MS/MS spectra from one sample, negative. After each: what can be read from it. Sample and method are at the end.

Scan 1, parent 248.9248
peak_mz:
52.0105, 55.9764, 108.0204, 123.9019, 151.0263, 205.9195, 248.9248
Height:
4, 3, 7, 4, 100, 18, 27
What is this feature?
Mass differences fit HNCO to 205.9195. No confident formula. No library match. Elutes at 3.7 min. CE 77.

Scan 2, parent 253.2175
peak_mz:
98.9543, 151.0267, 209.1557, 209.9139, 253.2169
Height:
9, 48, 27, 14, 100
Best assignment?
Composition C16H29O2-; not identified further. May be an in-source fragment. Elutes at 3.7 min. CE 77.

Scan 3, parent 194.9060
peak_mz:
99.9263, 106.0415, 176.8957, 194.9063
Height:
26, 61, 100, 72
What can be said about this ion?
Likely inorganic or metal-containing ion. Elutes at 3.7 min. CE 77.

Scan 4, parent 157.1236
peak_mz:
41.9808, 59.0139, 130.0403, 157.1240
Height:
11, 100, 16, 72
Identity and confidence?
Likely formula C9H18O2 ([M-H]-, ion C9H17O2-). The spectrum may be mixed. Elutes at 3.7 min. CE 77.
Chance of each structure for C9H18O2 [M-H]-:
- Heptyl acetate, CCCCCCCOC(C)=O 0.26
- not listed 0.74
Peak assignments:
- m/z 59.0139 C2H3O2-
- m/z 157.1240 C9H17O2- (precursor)

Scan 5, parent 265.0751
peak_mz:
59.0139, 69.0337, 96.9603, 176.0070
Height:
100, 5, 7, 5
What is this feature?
Best ion formula, uncertain: C10H17O6S-. Elutes at 3.7 min. CE 77.
Peak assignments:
- m/z 59.0139 C2H3O2-
- m/z 69.0337 C4H5O-
- m/z 96.9603 HO4S-

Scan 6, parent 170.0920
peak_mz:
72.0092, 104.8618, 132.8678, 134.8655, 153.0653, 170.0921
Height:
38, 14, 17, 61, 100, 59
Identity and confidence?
Mass differences fit NH3 to 153.0653. No confident formula. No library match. Elutes at 3.7 min. CE 77.

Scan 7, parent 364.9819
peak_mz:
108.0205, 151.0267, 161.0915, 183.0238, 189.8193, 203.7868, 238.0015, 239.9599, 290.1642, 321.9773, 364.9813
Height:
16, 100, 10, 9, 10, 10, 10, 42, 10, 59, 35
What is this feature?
Mass differences fit HNCO to 321.9773. No confident formula. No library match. Elutes at 3.7 min. CE 77.

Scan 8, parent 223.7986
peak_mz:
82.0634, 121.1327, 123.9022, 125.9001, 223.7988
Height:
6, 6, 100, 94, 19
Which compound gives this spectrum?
Likely inorganic or metal-containing ion. This scan alone may not settle the call. Elutes at 3.7 min. CE 77.

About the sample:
Acquired on: Thermo Orbitrap Exploris 240
Sample: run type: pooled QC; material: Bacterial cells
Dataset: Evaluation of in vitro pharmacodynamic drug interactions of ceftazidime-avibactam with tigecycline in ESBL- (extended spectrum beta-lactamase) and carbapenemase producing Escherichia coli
